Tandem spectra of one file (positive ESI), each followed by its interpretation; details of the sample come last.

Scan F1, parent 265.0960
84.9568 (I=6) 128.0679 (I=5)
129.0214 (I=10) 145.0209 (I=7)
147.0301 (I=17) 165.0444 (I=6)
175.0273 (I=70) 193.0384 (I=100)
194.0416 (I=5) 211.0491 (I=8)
Candidate ion formulas, none certain: C8H17N4O4S+, score 0.22. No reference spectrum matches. Elutes at 31 s.

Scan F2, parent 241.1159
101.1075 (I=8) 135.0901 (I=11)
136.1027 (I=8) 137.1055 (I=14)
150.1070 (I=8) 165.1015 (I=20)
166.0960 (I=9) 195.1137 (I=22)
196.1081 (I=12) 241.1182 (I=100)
Fragments with one fitting formula: 166.0960 C8H12N3O+, 101.1075 C5H13N2+. No formula scored well. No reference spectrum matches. Elutes at 36 s.

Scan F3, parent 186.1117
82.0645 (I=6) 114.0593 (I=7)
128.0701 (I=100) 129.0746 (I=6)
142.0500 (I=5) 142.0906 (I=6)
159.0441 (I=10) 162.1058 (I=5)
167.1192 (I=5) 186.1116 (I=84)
Best ion formula, uncertain: C9H16NO3+. This spectrum alone may not be enough to confirm it. Elutes at 31 s.
Peak assignments: 186.1116: C9H16NO3+ (precursor); 142.0500: C6H8NO3+; 128.0701: C6H10NO2+; 82.0645: C5H8N+

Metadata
Sample origin: Homo sapiens
Acquired on: maXis
Study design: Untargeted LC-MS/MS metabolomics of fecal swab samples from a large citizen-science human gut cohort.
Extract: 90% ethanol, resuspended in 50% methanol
Material: feces
Clinical group: unhealthy (not otherwise specified)
Project: AmericanGut3K dataset
